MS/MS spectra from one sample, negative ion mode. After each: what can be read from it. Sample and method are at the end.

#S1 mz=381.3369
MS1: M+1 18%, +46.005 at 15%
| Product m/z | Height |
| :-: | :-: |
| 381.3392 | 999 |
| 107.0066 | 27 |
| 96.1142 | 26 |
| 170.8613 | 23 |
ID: Best ion formula, uncertain: C24H45O3-. This scan alone may not settle the call. Retention time: 3.6 min. Collision energy 30.

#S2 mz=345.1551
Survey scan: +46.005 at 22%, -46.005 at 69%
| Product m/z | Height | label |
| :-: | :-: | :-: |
| 59.0138 | 999 | C2H3O2- |
| 57.0347 | 270 | C3H5O- |
| 345.1544 | 232 | precursor |
| 257.2866 | 191 |  |
| 237.9112 | 188 |  |
| 134.0123 | 187 |  |
| 59.9554 | 178 |  |
| 96.9886 | 165 |  |
| 223.8823 | 157 |  |
ID: Best ion formula, uncertain: C16H25O8-. Retention time: 3.6 min. Collision energy 30.

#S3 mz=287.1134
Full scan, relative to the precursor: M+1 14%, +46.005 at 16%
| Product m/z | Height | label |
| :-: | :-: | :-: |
| 59.0138 | 999 | C2H3O2- |
| 287.1143 | 268 | precursor |
| 203.9750 | 102 |  |
| 227.9748 | 98 |  |
| 222.0236 | 83 |  |
ID: Best ion formula, uncertain: C13H19O7-. Retention time: 3.6 min. Collision energy 30.

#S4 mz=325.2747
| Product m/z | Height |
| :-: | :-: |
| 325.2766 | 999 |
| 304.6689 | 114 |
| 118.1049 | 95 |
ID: Ion formula C20H37O3-; adduct and structure open. This scan alone may not settle the call. The spectrum may be mixed. Retention time: 3.6 min. Collision energy 30.

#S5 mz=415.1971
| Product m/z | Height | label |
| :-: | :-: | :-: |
| 59.0138 | 999 | C2H3O2- |
| 143.0715 | 292 | C7H11O3- |
| 87.0086 | 206 | C3H3O3- |
| 81.0583 | 202 |  |
| 264.1377 | 185 |  |
| 209.1099 | 182 |  |
ID: Best ion formula, uncertain: C20H31O9-. The spectrum may be mixed. Retention time: 3.6 min. Collision energy 30.

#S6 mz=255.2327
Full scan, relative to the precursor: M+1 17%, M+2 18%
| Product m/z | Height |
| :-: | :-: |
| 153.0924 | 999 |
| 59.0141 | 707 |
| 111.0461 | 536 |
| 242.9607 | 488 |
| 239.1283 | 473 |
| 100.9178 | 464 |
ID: Best ion formula, uncertain: C16H31O2-. May be an in-source fragment. Some main peaks are unassigned, so the spectrum may be mixed. Retention time: 3.6 min. Collision energy 30.

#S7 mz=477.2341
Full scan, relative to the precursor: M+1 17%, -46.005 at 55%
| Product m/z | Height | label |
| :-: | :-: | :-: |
| 59.0138 | 999 | C2H3O2- |
| 57.0347 | 356 | C3H5O- |
| 113.0604 | 311 | C6H9O2- |
| 301.2164 | 298 | C20H29O2- |
| 452.1662 | 191 |  |
| 82.9015 | 176 |  |
ID: Ion formula C22H37O11-; adduct and structure open. This scan alone may not settle the call. Retention time: 3.6 min. Collision energy 30.

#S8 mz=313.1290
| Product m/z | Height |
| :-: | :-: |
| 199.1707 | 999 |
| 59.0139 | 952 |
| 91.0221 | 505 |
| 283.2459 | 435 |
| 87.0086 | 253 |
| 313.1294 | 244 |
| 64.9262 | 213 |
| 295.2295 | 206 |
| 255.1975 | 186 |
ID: No formula scored well. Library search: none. The spectrum may be mixed. Retention time: 3.6 min. Collision energy 30.

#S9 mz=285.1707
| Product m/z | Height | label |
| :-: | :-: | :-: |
| 59.0139 | 999 | C2H3O2- |
| 285.1714 | 576 | precursor |
| 87.0093 | 535 | C3H3O3- |
| 150.0304 | 289 |  |
ID: Best ion formula, uncertain: C15H25O5-. The spectrum may be mixed. Retention time: 3.6 min. Collision energy 30.

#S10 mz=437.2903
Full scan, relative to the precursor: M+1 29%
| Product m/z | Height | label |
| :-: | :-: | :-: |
| 59.0138 | 999 | C2H3O2- |
| 419.1208 | 350 |  |
| 111.1030 | 128 |  |
| 121.1520 | 126 |  |
ID: Best ion formula, uncertain: C25H41O6-. Retention time: 3.6 min. Collision energy 30.

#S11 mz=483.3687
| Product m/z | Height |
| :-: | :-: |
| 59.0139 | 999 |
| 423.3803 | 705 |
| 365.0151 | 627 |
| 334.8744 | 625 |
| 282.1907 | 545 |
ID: Best ion formula, uncertain: C28H51O6-. This ion alone may not settle the call. The spectrum may be mixed. Retention time: 3.6 min. Collision energy 30.

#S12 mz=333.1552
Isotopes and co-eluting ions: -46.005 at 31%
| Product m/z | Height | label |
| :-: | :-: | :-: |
| 59.0139 | 999 | C2H3O2- |
| 87.0085 | 317 | C3H3O3- |
| 110.0648 | 252 |  |
ID: Best ion formula, uncertain: C15H25O8-. Retention time: 3.6 min. Collision energy 30.

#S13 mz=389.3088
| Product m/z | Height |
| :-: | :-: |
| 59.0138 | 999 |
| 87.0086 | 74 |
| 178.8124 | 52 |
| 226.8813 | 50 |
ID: Ion formula C21H42NO5-; adduct and structure open. The selected precursor is its M+1 isotope peak. The spectrum may be mixed. Retention time: 3.6 min. Collision energy 30.

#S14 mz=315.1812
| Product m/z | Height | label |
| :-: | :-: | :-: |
| 59.0137 | 999 | C2H3O2- |
| 315.1832 | 340 | precursor |
| 87.0088 | 254 | C3H3O3- |
| 297.2441 | 247 |  |
| 59.0171 | 153 |  |
| 151.8504 | 147 |  |
ID: Best ion formula, uncertain: C16H27O6-. The spectrum may be mixed. Retention time: 3.6 min. Collision energy 30.

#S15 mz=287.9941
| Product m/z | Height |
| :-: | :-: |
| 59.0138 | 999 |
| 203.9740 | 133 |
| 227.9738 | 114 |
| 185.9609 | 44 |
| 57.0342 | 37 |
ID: Losses from the precursor: C2H4O2 to 227.9738. Ranked ion formulas (unconfirmed): C10H8Cl2N3O3-, score 0.19. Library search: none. Retention time: 3.6 min. Collision energy 30.

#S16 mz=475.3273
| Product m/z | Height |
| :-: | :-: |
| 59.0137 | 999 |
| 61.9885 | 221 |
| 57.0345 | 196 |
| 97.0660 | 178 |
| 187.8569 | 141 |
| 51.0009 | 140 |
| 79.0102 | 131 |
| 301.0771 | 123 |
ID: No formula scored well. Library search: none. The spectrum may be mixed. Retention time: 3.6 min. Collision energy 30.

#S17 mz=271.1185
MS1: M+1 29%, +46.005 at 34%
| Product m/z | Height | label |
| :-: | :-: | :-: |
| 271.1193 | 999 | precursor |
| 59.0137 | 452 | C2H3O2- |
| 99.0448 | 376 | C5H7O2- |
| 213.1510 | 353 |  |
| 183.1036 | 327 | C10H15O3- (loss of C3H4O3) |
| 227.1285 | 315 | C12H19O4- (loss of CO2) |
| 73.0294 | 309 | C3H5O2- |
ID: Best ion formula, uncertain: C13H19O6-. Retention time: 3.6 min. Collision energy 30.

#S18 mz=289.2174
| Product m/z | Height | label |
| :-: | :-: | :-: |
| 59.0137 | 999 | C2H3O2- |
| 289.2157 | 619 | precursor |
| 87.0088 | 141 |  |
| 113.0607 | 131 | C6H9O2- |
| 150.0998 | 122 |  |
| 229.9807 | 117 |  |
| 107.9475 | 103 |  |
ID: Ion formula C19H29O2-; adduct and structure open. This scan alone may not settle the call. The spectrum may be mixed. Retention time: 3.6 min. Collision energy 30.

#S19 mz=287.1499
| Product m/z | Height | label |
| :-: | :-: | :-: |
| 59.0138 | 999 | C2H3O2- |
| 227.9740 | 124 |  |
| 87.0090 | 89 | C3H3O3- |
| 265.1628 | 86 |  |
ID: Best ion formula, uncertain: C14H23O6-. The spectrum may be mixed. Retention time: 3.6 min. Collision energy 30.

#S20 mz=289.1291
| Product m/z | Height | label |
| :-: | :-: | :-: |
| 59.0138 | 999 | C2H3O2- |
| 289.1296 | 205 | precursor |
| 113.0614 | 130 | C6H9O2- |
| 229.1064 | 128 |  |
| 97.0659 | 119 | C6H9O- |
| 203.2002 | 100 |  |
| 57.0347 | 98 | C3H5O- |
ID: Best ion formula, uncertain: C13H21O7-. Retention time: 3.6 min. Collision energy 30.

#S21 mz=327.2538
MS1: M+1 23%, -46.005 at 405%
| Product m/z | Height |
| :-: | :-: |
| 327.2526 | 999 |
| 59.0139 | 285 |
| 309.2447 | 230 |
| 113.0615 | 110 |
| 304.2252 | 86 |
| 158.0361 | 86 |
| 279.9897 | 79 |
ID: Ion formula C19H35O4-; adduct and structure open. Retention time: 3.6 min. Collision energy 30.

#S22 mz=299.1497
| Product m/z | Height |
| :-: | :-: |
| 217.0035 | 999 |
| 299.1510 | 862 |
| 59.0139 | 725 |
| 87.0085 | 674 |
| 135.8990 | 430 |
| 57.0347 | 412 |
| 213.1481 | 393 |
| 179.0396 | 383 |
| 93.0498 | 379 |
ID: Ion formula C15H23O6-; adduct and structure open. This ion alone may not settle the call. The spectrum may be mixed. Retention time: 3.6 min. Collision energy 30.

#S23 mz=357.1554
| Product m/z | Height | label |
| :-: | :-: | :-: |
| 59.0139 | 999 | C2H3O2- |
| 87.0085 | 500 | C3H3O3- |
| 297.2456 | 305 |  |
| 213.8568 | 288 |  |
ID: Best ion formula, uncertain: C17H25O8-. This scan alone may not settle the call. The spectrum may be mixed. Retention time: 3.6 min. Collision energy 30.

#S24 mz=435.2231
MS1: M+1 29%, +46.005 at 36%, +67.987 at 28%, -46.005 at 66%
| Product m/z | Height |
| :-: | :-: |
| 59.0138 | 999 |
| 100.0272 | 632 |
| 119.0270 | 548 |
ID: Best ion formula, uncertain: C20H35O10-. This scan alone may not settle the call. Retention time: 3.6 min. Collision energy 30.

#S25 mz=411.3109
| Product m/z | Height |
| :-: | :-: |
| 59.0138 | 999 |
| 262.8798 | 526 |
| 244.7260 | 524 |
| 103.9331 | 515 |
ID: Best ion formula, uncertain: C24H43O5-. The spectrum may be mixed. Retention time: 3.6 min. Collision energy 30.

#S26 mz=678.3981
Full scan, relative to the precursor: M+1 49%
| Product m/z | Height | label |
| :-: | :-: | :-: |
| 115.0400 | 999 | C5H7O3- |
| 281.2504 | 475 |  |
| 506.3271 | 234 |  |
| 255.2323 | 156 | C16H31O2- |
| 149.0974 | 145 | C10H13O- |
| 295.2642 | 133 | C19H35O2- |
| 176.0170 | 130 |  |
ID: Best ion formula, uncertain: C33H61NO11P-. Retention time: 3.6 min. Collision energy 30.

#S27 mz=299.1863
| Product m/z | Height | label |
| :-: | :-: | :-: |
| 299.1891 | 999 | precursor |
| 59.0139 | 628 | C2H3O2- |
| 217.0037 | 547 |  |
| 87.0089 | 520 | C3H3O3- |
| 281.2132 | 337 |  |
| 71.0229 | 219 |  |
ID: Best ion formula, uncertain: C16H27O5-. This scan alone may not settle the call. The spectrum may be mixed. Retention time: 3.6 min. Collision energy 30.

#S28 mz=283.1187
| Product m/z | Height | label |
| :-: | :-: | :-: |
| 99.0448 | 999 | C5H7O2- |
| 83.0502 | 908 | C5H7O- |
| 57.0346 | 856 | C3H5O- |
ID: Ion formula C14H19O6-; adduct and structure open. This scan alone may not settle the call. The spectrum may be mixed. Retention time: 3.6 min. Collision energy 30.

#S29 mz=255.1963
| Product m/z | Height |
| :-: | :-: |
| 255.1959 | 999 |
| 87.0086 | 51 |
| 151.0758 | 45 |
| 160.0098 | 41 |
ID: Ion formula C15H27O3-; adduct and structure open. The spectrum may be mixed. Retention time: 3.6 min. Collision energy 30.

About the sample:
Organism or sample type: Caenorhabditis elegans
Instrument: Thermo Orbitrap ID-X Tribrid
Medium: NGM plates with OP50, 51 mM NaCl
Genotype: osm-8(dr170) mutant
Time: day 1 adult
Material: whole worms (day 1 adults)
Method: negative mode lipidomics, C18
Sample: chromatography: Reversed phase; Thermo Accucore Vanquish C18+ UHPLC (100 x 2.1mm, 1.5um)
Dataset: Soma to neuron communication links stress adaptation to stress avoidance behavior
